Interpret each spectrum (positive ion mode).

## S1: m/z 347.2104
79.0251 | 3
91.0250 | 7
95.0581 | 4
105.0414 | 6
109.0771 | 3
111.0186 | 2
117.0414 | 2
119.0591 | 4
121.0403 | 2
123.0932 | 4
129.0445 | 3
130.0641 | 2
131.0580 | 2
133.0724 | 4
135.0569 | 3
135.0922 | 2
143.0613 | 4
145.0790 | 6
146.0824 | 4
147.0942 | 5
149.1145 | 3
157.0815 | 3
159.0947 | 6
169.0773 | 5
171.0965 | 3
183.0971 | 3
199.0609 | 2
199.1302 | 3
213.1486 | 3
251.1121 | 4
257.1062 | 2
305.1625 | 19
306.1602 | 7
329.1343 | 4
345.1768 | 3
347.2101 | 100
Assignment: Neutral losses: C3H6 to 305.1625. No formula scored well. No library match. Retention time: 5.2 min.

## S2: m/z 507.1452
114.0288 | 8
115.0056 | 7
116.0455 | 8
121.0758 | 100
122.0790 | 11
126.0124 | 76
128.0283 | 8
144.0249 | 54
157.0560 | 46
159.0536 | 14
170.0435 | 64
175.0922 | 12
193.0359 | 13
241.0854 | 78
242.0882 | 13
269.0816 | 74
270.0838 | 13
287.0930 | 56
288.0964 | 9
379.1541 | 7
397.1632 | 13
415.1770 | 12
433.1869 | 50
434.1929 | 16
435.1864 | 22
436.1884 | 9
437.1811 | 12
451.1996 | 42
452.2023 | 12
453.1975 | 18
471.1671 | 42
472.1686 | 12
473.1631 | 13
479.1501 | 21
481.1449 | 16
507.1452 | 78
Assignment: Neutral losses: CO to 479.1501, HCl to 471.1671. No formula scored well. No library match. Retention time: 5.3 min.

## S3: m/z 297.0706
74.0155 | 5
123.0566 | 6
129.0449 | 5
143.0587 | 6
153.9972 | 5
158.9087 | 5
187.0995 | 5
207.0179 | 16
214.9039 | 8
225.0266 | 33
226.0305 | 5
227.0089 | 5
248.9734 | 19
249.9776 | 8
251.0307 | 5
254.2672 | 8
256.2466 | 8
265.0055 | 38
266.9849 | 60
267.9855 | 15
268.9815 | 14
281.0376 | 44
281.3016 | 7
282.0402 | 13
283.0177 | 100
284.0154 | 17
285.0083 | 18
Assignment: Likely metal adduct ion. (p = 0.70). Retention time: 6.4 min.

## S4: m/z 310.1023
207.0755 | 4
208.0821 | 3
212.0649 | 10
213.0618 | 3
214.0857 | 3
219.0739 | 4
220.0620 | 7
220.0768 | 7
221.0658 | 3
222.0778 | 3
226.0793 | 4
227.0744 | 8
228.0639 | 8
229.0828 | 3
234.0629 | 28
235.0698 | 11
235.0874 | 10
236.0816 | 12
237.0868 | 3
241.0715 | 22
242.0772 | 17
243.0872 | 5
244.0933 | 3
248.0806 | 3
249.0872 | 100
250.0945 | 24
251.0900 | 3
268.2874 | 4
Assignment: Likely metal adduct ion. (p = 0.64). Retention time: 6.7 min.

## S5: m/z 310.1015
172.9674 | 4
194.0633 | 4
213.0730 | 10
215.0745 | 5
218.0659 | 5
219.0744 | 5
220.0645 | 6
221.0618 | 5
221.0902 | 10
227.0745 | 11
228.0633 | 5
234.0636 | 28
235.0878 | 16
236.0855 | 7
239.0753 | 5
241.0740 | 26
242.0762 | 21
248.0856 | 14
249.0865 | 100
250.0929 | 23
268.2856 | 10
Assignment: Likely metal adduct ion. (p = 0.64). Retention time: 6.7 min.

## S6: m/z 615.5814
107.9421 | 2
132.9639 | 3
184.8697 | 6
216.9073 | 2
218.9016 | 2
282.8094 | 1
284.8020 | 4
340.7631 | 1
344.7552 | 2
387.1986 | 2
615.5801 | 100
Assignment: Likely inorganic or metal-containing ion. This scan alone may not settle the call. (p = 0.76). Retention time: 9.2 min.

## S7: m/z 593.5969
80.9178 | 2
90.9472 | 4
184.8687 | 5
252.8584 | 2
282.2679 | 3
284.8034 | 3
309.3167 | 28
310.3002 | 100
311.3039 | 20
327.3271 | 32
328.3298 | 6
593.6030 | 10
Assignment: Formula candidates: C38H77N2O2+, score 0.45. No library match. Retention time: 9.2 min.

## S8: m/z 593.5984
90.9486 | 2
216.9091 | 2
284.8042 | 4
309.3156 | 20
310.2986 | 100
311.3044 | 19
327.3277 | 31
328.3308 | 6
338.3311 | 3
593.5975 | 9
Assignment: Formula candidates: C38H77N2O2+, score 0.73. The first would be C38H76N2O2 as [M+H]+. If C38H77N2O2+: main product ions: 327.3277 C21H43O2+, 309.3156 C21H41O+. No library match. Retention time: 9.3 min.

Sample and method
Species: Cyanobacteria
Instrument: maXis
Run details: method: C18 reversed phase, ESI, maXis Q-TOF
Project: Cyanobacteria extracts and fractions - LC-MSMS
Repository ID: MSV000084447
